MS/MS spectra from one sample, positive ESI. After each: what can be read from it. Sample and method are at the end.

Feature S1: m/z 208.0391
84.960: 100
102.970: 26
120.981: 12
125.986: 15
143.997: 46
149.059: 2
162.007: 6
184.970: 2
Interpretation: Probably not a sample metabolite as such: calcium adduct ion, CaC7H10N3O2+. Eluted at 3.3 min.

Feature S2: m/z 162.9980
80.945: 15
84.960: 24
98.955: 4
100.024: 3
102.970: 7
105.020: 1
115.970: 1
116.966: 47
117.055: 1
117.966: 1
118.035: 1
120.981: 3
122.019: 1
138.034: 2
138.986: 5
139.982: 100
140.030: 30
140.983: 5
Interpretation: Likely inorganic or metal-containing ion. This scan alone may not settle the call. Eluted at 3.2 min.

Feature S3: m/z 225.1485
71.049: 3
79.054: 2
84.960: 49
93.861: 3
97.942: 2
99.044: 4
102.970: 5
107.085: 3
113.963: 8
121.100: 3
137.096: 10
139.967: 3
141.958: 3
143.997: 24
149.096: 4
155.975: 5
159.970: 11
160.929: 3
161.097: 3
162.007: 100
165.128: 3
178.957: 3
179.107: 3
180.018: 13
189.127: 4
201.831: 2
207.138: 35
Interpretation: Ion formula probably C13H21O3+. This scan alone may not settle the call. Much of the strong signal is not assigned to this ion. Eluted at 3.2 min.

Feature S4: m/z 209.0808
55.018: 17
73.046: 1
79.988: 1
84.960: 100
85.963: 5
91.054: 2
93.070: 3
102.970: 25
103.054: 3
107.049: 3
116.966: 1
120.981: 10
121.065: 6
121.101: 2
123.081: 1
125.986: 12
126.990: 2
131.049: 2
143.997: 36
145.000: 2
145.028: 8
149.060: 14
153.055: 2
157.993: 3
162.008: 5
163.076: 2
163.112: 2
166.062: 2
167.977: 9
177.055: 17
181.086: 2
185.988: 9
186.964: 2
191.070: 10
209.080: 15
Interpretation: The ion is C11H13O4+. This scan alone may not settle the call. Much of the strong signal is not assigned to this ion. Eluted at 3.2 min.

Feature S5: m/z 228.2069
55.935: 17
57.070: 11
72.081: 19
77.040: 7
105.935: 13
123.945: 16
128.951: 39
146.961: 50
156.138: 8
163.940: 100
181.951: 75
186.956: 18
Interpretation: Formula: undetermined. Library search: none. Eluted at 3.2 min.

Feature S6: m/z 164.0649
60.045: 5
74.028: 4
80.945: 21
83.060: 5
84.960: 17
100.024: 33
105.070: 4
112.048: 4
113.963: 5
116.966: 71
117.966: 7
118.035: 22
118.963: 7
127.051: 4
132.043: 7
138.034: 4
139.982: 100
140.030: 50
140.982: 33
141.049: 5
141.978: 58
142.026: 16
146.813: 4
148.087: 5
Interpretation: Formula: undetermined. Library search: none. Eluted at 3.2 min.

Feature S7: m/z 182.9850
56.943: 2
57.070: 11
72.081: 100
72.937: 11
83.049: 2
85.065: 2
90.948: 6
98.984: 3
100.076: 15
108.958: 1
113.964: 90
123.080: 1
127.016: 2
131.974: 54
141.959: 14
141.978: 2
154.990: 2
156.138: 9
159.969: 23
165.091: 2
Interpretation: Probably not a sample metabolite as such: iron adduct ion, FeC5H7N2O2+. Eluted at 3.2 min.

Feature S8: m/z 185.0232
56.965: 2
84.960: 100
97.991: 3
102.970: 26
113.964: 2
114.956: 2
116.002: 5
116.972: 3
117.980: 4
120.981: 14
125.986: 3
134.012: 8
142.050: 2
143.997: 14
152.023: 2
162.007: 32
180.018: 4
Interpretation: Probably not a sample metabolite as such: calcium adduct ion, CaC5H9N2O3+. Eluted at 3.3 min.

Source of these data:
MS platform: Q Exactive
Study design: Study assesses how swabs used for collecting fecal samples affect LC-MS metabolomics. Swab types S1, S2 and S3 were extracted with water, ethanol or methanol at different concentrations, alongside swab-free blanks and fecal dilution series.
Method: C18 RP-UHPLC Q Exactive positive
Run type: blank
Title: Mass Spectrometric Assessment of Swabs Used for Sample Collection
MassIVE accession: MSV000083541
